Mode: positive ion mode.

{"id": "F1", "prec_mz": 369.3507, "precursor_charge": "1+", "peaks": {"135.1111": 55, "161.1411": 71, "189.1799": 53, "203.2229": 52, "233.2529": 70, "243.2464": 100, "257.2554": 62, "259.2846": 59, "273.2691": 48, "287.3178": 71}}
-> Composition C27H45+; not identified further. A better scan would help confirm this. Some main peaks are unassigned, so the spectrum may be mixed. Elutes at 28.0 min.

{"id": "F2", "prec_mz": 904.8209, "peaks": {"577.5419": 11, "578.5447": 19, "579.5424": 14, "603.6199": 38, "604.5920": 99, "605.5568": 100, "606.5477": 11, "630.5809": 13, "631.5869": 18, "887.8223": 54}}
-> Composition C57H108NO6+; not identified further. What was isolated is the M+2 isotope of that ion. Elutes at 28.0 min.

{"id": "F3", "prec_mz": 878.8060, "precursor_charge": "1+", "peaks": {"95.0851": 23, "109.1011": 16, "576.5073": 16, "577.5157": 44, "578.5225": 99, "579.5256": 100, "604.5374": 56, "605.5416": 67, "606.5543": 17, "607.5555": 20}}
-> Composition C55H106NO6+; not identified further. What was isolated is the M+2 isotope of that ion. Elutes at 28.1 min.

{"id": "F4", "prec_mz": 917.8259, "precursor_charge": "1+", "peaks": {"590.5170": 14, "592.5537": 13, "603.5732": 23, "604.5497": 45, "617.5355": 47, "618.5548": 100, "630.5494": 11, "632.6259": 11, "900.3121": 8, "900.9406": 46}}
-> Tentative composition C57H109N2O6+. This ion alone may not settle the call. Estimated probability 0.85. Elutes at 28.1 min.
Fragment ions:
- 617.5355: C39H71NO4+•
- 604.5497: C35H74NO6+
- 603.5732: C40H75O3+

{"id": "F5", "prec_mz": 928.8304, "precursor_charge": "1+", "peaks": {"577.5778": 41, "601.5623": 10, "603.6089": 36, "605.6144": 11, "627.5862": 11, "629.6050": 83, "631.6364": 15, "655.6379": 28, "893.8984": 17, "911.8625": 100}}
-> Tentative composition C59H110NO6+. Estimated probability 0.85. Elutes at 28.1 min.
Fragment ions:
- 655.6379: C45H83O2+
- 631.6364: C43H83O2+
- 629.6050: C39H81O5+
- 603.6089: C41H79O2+

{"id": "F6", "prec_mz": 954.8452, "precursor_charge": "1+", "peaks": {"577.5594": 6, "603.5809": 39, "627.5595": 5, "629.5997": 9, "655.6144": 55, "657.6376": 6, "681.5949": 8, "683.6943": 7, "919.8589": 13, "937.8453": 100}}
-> Tentative composition C61H112NO6+. A better scan would help confirm this. Elutes at 28.1 min.

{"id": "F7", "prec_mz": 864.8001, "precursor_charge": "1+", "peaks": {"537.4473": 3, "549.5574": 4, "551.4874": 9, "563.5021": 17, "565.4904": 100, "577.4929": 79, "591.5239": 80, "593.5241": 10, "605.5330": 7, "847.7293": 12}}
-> Tentative composition C54H106NO6+. Some main peaks are unassigned, so the spectrum may be mixed. Elutes at 28.1 min.

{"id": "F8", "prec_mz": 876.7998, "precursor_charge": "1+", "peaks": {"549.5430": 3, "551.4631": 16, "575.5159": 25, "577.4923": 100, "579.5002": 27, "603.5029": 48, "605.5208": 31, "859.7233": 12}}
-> Tentative composition C55H106NO6+. Some main peaks are unassigned, so the spectrum may be mixed. Elutes at 28.1 min.

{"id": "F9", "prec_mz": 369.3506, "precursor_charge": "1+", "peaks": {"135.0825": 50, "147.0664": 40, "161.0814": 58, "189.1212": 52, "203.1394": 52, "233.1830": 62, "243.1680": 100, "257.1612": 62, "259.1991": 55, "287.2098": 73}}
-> Composition C27H45+; not identified further. A better scan would help confirm this. Some main peaks are unassigned, so the spectrum may be mixed. Elutes at 28.2 min.

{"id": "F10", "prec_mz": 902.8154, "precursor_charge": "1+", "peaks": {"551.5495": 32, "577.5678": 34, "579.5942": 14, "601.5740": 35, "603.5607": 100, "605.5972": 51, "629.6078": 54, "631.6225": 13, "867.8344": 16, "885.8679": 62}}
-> Tentative composition C57H108NO6+. Elutes at 28.2 min.

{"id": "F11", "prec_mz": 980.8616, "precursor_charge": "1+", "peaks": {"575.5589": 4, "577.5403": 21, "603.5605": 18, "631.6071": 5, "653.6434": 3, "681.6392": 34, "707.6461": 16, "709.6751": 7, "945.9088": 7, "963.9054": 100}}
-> Tentative composition C63H114NO6+. Some main peaks are unassigned, so the spectrum may be mixed. Elutes at 28.2 min.

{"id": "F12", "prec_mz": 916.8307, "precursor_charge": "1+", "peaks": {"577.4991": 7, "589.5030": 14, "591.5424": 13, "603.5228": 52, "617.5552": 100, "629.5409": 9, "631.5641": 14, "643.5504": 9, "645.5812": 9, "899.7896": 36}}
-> Composition C58H110NO6+; not identified further. Elutes at 28.2 min.

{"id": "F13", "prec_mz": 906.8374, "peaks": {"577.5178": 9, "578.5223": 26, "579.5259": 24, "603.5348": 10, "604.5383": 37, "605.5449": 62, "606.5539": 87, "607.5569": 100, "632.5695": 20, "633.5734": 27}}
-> Tentative composition C57H110NO6+. What was isolated is the M+2 isotope of that ion. Elutes at 28.4 min.

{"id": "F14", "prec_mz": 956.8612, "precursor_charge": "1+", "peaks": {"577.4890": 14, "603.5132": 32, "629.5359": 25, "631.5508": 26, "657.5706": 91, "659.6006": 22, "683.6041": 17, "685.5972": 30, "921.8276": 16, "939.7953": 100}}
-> Composition C61H114NO6+; not identified further. Likely class: Glycerolipids. Estimated probability 1.00. Elutes at 28.4 min.
Fragment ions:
- 921.8276: C61H109O5+ loss of H2O + NH3
- 685.5972: C44H79NO4+•
- 657.5706: C42H75NO4+•
- 631.5508: C40H73NO4+•
- 629.5359: C40H71NO4+•

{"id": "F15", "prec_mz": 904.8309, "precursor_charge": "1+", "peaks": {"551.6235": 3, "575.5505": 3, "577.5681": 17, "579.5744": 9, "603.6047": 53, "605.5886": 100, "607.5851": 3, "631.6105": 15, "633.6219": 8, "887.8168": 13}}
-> Ion C57H110NO6+, likely [M+NH4]+ of C57H106O6; structure open. A better scan would help confirm this. Estimated probability 0.93. Elutes at 28.5 min.
Fragment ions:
- 605.5886: C40H77O3+
- 603.6047: C41H79O2+

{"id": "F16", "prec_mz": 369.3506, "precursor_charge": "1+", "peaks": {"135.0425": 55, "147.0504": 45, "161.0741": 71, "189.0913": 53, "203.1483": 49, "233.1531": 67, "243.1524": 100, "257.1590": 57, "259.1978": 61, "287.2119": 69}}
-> Composition C27H45+; not identified further. A better scan would help confirm this. Some main peaks are unassigned, so the spectrum may be mixed. Elutes at 28.5 min.

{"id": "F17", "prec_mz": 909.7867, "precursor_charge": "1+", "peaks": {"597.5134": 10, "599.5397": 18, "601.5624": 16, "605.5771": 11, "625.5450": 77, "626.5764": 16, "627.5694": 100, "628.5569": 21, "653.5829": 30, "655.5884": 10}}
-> Ion C57H106NaO6+, likely [M+Na]+ of C57H106O6; structure open. A better scan would help confirm this. Estimated probability 0.89. Elutes at 28.5 min.
Fragment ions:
- 653.5829: C42H78NaO3+

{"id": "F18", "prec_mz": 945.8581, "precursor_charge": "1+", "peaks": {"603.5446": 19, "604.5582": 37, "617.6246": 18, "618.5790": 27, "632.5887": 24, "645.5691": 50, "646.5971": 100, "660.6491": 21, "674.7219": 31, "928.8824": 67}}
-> Tentative composition C59H113N2O6+. This ion alone may not settle the call. Estimated probability 0.89. Elutes at 28.5 min.
Fragment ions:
- 646.5971: C38H80NO6+
- 645.5691: C41H75NO4+•
- 618.5790: C40H76NO3+
- 617.6246: C42H81O2+
- 603.5446: C38H71N2O3+

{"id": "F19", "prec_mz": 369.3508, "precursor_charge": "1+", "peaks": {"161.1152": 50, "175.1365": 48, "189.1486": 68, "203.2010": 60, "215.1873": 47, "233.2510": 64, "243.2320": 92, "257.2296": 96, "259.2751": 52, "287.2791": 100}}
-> Tentative composition C27H45+. A better scan would help confirm this. Some main peaks are unassigned, so the spectrum may be mixed. Elutes at 28.7 min.

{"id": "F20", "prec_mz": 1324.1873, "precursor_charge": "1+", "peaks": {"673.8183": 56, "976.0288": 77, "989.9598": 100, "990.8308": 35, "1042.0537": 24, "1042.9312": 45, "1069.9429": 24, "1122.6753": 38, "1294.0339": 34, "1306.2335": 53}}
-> Composition C90H156NaO4+; not identified further. This ion alone may not settle the call. Elutes at 28.7 min.

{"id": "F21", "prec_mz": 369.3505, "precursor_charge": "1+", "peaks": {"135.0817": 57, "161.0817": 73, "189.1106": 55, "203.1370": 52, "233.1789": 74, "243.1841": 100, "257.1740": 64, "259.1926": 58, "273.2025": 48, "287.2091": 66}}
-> Composition C27H45+; not identified further. A better scan would help confirm this. Some main peaks are unassigned, so the spectrum may be mixed. Elutes at 28.8 min.

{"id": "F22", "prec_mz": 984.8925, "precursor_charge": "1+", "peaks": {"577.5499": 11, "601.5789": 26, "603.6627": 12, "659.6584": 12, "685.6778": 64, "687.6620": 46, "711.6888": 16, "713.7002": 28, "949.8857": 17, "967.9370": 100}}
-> Tentative composition C63H118NO6+. Elutes at 28.9 min.

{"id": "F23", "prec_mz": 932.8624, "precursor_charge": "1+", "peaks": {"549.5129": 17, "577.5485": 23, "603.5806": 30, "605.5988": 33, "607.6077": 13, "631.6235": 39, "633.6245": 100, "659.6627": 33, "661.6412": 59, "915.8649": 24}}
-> Composition C59H114NO6+; not identified further. Elutes at 28.9 min.

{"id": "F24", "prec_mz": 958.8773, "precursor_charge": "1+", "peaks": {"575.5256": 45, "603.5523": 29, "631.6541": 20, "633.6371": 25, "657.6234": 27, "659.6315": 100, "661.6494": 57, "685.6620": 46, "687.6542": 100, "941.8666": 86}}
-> Tentative composition C61H116NO6+. Estimated probability 0.89. Elutes at 28.9 min.
Fragment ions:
- 687.6542: C45H85NO3+•
- 661.6494: C44H85O3+
- 659.6315: C44H83O3+
- 575.5256: C34H71O6+

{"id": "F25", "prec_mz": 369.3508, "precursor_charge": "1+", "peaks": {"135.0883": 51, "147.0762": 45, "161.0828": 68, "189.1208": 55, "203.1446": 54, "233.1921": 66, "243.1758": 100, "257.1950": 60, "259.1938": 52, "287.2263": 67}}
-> Composition C27H45+; not identified further. A better scan would help confirm this. Some main peaks are unassigned, so the spectrum may be mixed. Elutes at 29.0 min.

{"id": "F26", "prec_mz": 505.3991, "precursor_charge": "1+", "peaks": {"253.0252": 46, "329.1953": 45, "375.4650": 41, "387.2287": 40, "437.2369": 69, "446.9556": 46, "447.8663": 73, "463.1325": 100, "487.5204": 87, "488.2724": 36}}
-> Tentative composition C30H53N2O4+. A better scan would help confirm this. Some main peaks are unassigned, so the spectrum may be mixed. Elutes at 29.0 min.

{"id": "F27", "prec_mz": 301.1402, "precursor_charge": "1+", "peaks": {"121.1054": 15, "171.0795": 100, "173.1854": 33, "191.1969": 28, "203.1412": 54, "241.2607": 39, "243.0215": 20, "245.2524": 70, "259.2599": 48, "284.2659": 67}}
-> Tentative composition C16H22NaO4+. A better scan would help confirm this. Elutes at 29.0 min.

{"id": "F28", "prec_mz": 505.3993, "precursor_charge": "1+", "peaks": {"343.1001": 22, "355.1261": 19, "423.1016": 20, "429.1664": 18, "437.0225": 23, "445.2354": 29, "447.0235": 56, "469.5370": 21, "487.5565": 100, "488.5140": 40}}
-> Tentative composition C30H53N2O4+. A better scan would help confirm this. Some main peaks are unassigned, so the spectrum may be mixed. Elutes at 29.1 min.

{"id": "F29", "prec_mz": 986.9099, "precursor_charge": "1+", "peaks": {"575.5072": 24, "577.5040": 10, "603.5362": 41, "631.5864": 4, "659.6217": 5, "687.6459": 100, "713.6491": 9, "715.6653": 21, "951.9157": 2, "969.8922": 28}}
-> Tentative composition C63H120NO6+. Elutes at 29.2 min.

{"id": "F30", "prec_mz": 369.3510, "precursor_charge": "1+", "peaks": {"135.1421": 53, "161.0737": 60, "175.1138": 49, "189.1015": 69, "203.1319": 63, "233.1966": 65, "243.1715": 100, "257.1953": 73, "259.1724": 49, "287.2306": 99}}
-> Composition C27H45+; not identified further. A better scan would help confirm this. Some main peaks are unassigned, so the spectrum may be mixed. Elutes at 29.2 min.

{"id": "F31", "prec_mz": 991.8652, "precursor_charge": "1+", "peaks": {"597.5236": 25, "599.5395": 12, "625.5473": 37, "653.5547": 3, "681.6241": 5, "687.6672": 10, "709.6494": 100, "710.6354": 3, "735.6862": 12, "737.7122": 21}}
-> Tentative composition C63H116NaO6+. Elutes at 29.2 min.
Fragment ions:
- 737.7122: C49H94NaO2+
- 687.6672: C46H87O3+

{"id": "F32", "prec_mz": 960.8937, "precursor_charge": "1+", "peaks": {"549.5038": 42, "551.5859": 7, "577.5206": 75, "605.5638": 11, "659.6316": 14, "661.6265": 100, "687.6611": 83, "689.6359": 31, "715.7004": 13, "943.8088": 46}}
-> Composition C61H118NO6+; not identified further. Elutes at 29.2 min.

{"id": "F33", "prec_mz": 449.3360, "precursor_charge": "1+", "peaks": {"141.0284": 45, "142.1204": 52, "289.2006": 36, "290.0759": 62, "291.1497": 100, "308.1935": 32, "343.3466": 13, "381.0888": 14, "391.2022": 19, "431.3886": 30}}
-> Tentative composition C26H45N2O4+. A better scan would help confirm this. Some main peaks are unassigned, so the spectrum may be mixed. Elutes at 29.4 min.

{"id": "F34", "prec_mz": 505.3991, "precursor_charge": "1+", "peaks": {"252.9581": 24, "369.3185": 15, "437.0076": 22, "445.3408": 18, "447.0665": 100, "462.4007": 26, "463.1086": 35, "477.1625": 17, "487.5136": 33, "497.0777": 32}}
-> Tentative composition C30H53N2O4+. A better scan would help confirm this. Some main peaks are unassigned, so the spectrum may be mixed. Elutes at 29.5 min.

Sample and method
Organism or sample type: Homo sapiens
MS platform: LTQ Orbitrap Velos
Material: cultured cells (lipid extract)
Time: 48 h post infection
Method: positive ion mode lipidomics, LC-MS/MS
Strain: Huh7 cell line
Treatment: Zika virus infection
Dataset: A global lipid map defines a network essential for Zika virus replication
Tags: lipidomics, Zika virus
